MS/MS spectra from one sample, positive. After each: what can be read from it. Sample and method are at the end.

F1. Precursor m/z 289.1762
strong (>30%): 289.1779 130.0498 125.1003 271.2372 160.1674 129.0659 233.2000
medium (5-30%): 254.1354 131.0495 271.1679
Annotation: Ion formula probably C13H25N2O5+. This scan alone may not settle the call. Much of the strong signal is not assigned to this ion. tR 2.8 min.

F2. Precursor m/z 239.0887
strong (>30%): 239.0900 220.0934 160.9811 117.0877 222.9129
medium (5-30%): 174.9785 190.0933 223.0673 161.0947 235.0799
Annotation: Ion formula probably C10H16NaO5+. This ion alone may not settle the call. Much of the strong signal is not assigned to this ion. tR 2.9 min.

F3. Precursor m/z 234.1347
strong (>30%): 217.1056 [C10H17O5+ loss of NH3] 173.0798 [C8H13O4+ loss of C2H7NO] 156.0781
medium (5-30%): 155.0672 217.1512 199.0968 [C10H15O4+ loss of H2O + NH3] 143.1051 [C8H15O2+ loss of C2H5NO3] 199.1164 218.1131 207.1482
Annotation: Ion formula probably C10H20NO5+. (p = 0.75). tR 2.9 min.
Possible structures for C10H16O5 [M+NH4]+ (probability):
  Lactone G (AA-DEG), O=C1CCCCC(=O)OCCOCCO1 (12%)
  something else (88%)

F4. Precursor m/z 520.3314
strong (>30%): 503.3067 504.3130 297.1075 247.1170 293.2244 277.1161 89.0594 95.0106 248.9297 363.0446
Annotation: Ion formula probably C22H50NO12+. This scan alone may not settle the call. tR 2.9 min.

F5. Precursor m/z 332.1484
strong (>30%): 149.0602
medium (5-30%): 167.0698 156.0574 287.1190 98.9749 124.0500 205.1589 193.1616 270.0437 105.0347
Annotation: Ion formula probably C18H22NO5+. This scan alone may not settle the call. tR 2.9 min.

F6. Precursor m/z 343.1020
strong (>30%): 181.0485 [C9H9O4+ loss of C6H10O5]
medium (5-30%): 163.0789 183.0501 [C5H11O7+ loss of C10H8O2] 181.0751 182.0524 105.0381 343.1012 [C15H19O9+ (precursor)] 127.0346 265.0708 [C13H13O6+ loss of C2H6O3] 85.0275 [C4H5O2+]
Annotation: Ion formula probably C15H19O9+. (p = 0.72). tR 2.9 min.

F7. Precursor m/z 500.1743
strong (>30%): 181.0492 [C9H9O4+]
medium (5-30%): 343.1025 [C15H19O9+ loss of C7H11NO3] 325.0919 [C15H17O8+ loss of C7H13NO4] 199.0587 [C9H11O5+] 345.1021 [C11H21O12+ loss of C11H9N] 443.1628 182.0529 342.0488 133.1010 [C10H13+] 179.0646
Annotation: Ion formula probably C22H30NO12+. (p = 0.59). tR 3.0 min.
Possible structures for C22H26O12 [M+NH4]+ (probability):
  4-Hydroxy-2-methoxyphenol 1-O-(6-O-syringoyl)glucoside, COc1cc(O)ccc1OC1OC(COC(=O)c2cc(OC)c(O)c(OC)c2)C(O)C(O)C1O (37%)
  COc1cc(OC2OC(COC(=O)c3cc(OC)c(O)c(OC)c3)C(O)C(O)C2O)ccc1O (6%)
  COc1ccc(OC2OC(COC(=O)c3cc(OC)c(O)c(OC)c3)C(O)C(O)C2O)c(O)c1 (5%)
  something else (52%)

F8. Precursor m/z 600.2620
strong (>30%): 249.1100 [C14H17O4+] 267.1238 [C14H19O5+] 250.1069 [C13H16NO4+] 268.1326 [C17H18NO2+] 237.0865
medium (5-30%): 422.9887 231.0979 337.1644 [C18H25O6+] 530.2649 417.2194
Annotation: Composition C28H42NO13+; not identified further. This scan alone may not settle the call. (p = 0.95). tR 3.0 min.

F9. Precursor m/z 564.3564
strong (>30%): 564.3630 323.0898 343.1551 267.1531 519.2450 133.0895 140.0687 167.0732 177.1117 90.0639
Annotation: Ion formula probably C24H54NO13+. This scan alone may not settle the call. Much of the strong signal is not assigned to this ion. tR 3.0 min.

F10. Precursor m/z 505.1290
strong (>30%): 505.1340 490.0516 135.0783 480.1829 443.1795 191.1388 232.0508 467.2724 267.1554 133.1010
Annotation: Ion formula probably C22H26NaO12+. This ion alone may not settle the call. Much of the strong signal is not assigned to this ion. tR 3.0 min.

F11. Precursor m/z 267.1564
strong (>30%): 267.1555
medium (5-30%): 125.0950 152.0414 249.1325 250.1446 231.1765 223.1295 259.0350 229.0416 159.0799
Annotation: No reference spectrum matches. No formula scored well. tR 3.0 min.

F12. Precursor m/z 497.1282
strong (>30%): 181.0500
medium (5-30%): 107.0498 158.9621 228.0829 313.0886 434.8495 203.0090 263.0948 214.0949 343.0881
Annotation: Ion formula probably C22H25O13+. This scan alone may not settle the call. tR 3.0 min.

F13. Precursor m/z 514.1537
strong (>30%): 181.0491 [C9H9O4+] 343.0976 203.0713 [C12H11O3+] 271.0964 [C16H15O4+] 137.0597 [C8H9O2+] 167.0723
medium (5-30%): 267.1614 183.0716 344.0985 [C14H18NO9+ loss of C8H10O4] 178.0605
Annotation: Composition C22H28NO13+; not identified further. This scan alone may not settle the call. (p = 0.94). tR 3.0 min.

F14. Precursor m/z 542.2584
strong (>30%): 327.1571 137.0599 [C8H9O2+] 345.1693 [C20H25O5+ loss of C6H15NO6] 163.0747 [C10H11O2+] 328.1570 [C12H26NO9+] 295.1337 [C19H19O3+]
medium (5-30%): 133.0631 145.0665 189.0906 [C12H13O2+] 219.1028 [C13H15O3+]
Annotation: Ion formula probably C26H40NO11+. (p = 0.81). tR 3.1 min.

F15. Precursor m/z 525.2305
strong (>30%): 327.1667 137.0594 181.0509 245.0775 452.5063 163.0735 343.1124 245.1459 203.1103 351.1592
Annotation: Ion formula probably C26H37O11+. This scan alone may not settle the call. Much of the strong signal is not assigned to this ion. tR 3.1 min.

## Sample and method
Organism or sample type: Homo sapiens
Acquired on: maXis
Material: skin swab, Armpit
Time: week 8
Treatment: personal products resumed
Method: C18 positive ESI, maXis Q-TOF
Clinical group: healthy
Dataset: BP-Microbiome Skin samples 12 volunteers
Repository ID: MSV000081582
